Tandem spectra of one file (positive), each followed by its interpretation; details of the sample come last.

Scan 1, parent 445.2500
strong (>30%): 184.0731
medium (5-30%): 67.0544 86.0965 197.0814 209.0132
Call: Small ions: 86.0965 C5H12N+, 67.0544 C5H7+. RT 356 s.

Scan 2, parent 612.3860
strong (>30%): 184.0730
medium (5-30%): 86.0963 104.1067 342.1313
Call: Candidate ion formulas, none certain: C29H59NO10P+ (score 0.62, explains 96%); C34H55NNaO7+ (score 0.12, explains 91%). Small ions: 104.1067 C5H14NO+, 86.0963 C5H12N+. RT 356 s.

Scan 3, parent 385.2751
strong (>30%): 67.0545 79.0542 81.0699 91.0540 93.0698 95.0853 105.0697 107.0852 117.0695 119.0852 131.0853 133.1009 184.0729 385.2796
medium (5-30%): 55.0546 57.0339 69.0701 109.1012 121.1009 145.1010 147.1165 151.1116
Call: Small ions: 105.0697 C8H9+, 93.0698 C7H9+, 91.0540 C7H7+, 79.0542 C6H7+, 67.0545 C5H7+. Often a marker: 91.0540 (benzyl or tropylium); isomers are possible. RT 357 s.

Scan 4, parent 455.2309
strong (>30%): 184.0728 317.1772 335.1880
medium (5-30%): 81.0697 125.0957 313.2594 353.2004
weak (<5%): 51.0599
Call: Candidate ion formulas, none certain: C21H35N4O5S+ (score 0.31, explains 95%). Small ions: 125.0957 C8H13O+, 81.0697 C6H9+. RT 358 s.

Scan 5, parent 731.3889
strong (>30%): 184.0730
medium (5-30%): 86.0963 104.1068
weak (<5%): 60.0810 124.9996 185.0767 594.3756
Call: Small ions: 104.1068 C5H14NO+, 86.0963 C5H12N+. RT 358 s.

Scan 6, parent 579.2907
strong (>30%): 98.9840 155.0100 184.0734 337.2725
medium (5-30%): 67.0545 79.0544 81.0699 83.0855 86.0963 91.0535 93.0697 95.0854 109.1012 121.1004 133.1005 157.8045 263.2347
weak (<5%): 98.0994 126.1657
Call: Small ions: 133.1005 C10H13+, 109.1012 C8H13+, 95.0854 C7H11+, 81.0699 C6H9+, 67.0545 C5H7+. RT 358 s.

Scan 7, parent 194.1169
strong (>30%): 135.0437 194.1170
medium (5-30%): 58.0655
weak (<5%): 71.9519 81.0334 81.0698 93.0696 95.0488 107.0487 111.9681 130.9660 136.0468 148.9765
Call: Tentatively (4-carboxyphenyl)methyl-trimethylazanium, C[N+](C)(C)Cc1ccc(C(=O)O)cc1 (C11H16NO2, [M]+). Estimated probability 0.56. RT 358 s.
Ranked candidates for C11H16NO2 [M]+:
- (4-carboxyphenyl)methyl-trimethylazanium, C[N+](C)(C)Cc1ccc(C(=O)O)cc1: 0.56
- (3-carboxyphenyl)methyl-trimethylazanium, C[N+](C)(C)Cc1cccc(C(=O)O)c1: 0.06
- other: 0.38

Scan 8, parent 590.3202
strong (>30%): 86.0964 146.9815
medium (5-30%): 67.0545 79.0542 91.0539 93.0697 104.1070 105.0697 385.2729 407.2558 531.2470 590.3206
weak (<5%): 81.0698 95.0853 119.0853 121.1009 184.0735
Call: A weak lead: LPC 22:6, C30H50NO7P, [M+Na]+. Estimated probability 0.60. RT 359 s.

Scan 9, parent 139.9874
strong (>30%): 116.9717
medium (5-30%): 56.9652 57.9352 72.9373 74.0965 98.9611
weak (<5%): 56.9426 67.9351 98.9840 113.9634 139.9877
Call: Likely inorganic or metal-containing ion. Estimated probability 0.80. RT 359 s.

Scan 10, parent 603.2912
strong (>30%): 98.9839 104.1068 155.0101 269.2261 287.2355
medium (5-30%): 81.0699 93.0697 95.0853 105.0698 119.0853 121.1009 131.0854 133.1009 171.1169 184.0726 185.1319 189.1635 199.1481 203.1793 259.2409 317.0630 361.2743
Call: Tentative composition C29H48O11P+. Estimated probability 0.69. RT 360 s.

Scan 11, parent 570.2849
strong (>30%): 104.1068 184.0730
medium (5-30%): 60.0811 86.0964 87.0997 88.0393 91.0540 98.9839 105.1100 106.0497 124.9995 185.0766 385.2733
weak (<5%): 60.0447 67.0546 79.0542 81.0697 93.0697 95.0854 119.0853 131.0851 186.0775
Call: Small ions: 106.0497 C3H8NO3+, 104.1068 C5H14NO+, 88.0393 C3H6NO2+, 86.0964 C5H12N+, 60.0811 C3H10N+. Often a marker: 104.1068 (choline); isomers are possible. RT 361 s.

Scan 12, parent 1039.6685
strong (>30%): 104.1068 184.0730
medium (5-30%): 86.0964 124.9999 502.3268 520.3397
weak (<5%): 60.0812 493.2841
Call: Tentative composition C52H101N2O14P2+. Estimated probability 0.80. RT 362 s.

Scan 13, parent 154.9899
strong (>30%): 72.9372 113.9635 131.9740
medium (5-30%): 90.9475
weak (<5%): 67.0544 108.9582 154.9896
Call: Likely inorganic or metal-containing ion. Estimated probability 0.80. RT 363 s.

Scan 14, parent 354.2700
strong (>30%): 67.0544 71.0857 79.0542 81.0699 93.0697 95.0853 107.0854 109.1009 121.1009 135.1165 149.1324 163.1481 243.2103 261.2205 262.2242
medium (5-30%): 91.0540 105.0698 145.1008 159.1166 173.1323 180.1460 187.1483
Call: Small ions: 135.1165 C10H15+, 95.0853 C7H11+, 93.0697 C7H9+, 81.0699 C6H9+, 67.0544 C5H7+. RT 363 s.

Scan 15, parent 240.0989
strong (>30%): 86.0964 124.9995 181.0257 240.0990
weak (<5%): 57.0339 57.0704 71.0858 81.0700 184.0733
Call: Tentatively C[N+](C)(C)CCOP(=O)(O)OCCC=O or a related isomer (C8H19NO5P, [M]+). Estimated probability 0.50. RT 366 s.
Ranked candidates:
- Glycero-3-phosphocholine, C[N+](C)(C)CCOP(=O)([O-])OCC(O)CO as [M+H-H2O]+: 0.30
- C[N+](C)(C)CCOP(=O)(O)OCCC=O as [M]+: 0.21
- C[N+](C)(C)CCOP(=O)([O-])OCC1CO1 as [M+H]+: 0.06
- 2-oxopropyl 2-(trimethylazaniumyl)ethyl phosphate, CC(=O)COP(=O)([O-])OCC[N+](C)(C)C as [M]+: 0.06
- other: 0.37

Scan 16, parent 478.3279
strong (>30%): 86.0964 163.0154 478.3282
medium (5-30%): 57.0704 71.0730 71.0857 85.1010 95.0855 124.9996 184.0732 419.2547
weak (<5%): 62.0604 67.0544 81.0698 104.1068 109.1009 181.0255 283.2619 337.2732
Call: Likely the lipid LPC 16:0 (C24H50NO7P, [M+H-H2O]+). Estimated probability 0.81. RT 366 s.

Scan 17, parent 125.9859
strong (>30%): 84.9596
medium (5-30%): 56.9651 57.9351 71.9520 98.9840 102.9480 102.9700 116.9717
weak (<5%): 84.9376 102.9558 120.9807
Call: Likely inorganic or metal-containing ion. Estimated probability 0.80. RT 367 s.

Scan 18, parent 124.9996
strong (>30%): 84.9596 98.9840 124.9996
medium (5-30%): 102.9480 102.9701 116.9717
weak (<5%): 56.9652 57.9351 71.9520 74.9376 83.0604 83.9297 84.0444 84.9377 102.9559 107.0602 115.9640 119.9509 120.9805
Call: The ion is C2H6O4P+. Possibly formed in the source. RT 367 s.

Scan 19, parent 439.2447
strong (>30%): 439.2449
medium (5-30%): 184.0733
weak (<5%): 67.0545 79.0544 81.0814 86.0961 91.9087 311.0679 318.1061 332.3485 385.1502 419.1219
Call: Small ions: 86.0961 C5H12N+, 79.0544 C6H7+, 67.0545 C5H7+. RT 367 s.

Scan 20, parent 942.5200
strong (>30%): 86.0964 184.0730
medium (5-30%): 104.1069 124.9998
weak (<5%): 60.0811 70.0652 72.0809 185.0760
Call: Small ions: 104.1069 C5H14NO+, 86.0964 C5H12N+. Often a marker: 104.1069 (choline); isomers are possible. RT 367 s.

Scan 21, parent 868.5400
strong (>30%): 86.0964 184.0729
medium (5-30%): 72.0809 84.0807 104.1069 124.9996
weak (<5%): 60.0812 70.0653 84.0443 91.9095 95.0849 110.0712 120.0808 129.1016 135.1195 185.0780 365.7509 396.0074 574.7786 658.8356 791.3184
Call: Small ions: 104.1069 C5H14NO+, 86.0964 C5H12N+, 84.0807 C5H10N+, 72.0809 C4H10N+. RT 368 s.

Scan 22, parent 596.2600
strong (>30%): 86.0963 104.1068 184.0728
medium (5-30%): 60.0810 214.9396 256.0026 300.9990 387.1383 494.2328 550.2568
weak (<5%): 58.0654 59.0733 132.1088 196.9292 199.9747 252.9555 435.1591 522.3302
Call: Small ions: 104.1068 C5H14NO+, 86.0963 C5H12N+, 60.0810 C3H10N+. Often a marker: 104.1068 (choline); isomers are possible. RT 368 s.

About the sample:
Species: Mus musculus
Instrument: Q Exactive
Preparation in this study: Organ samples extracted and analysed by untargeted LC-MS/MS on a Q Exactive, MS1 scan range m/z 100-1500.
Material: heart
Sex: female
Title: ABX 3D Mouse Plates 22-28
Keywords: 3DMouse
Repository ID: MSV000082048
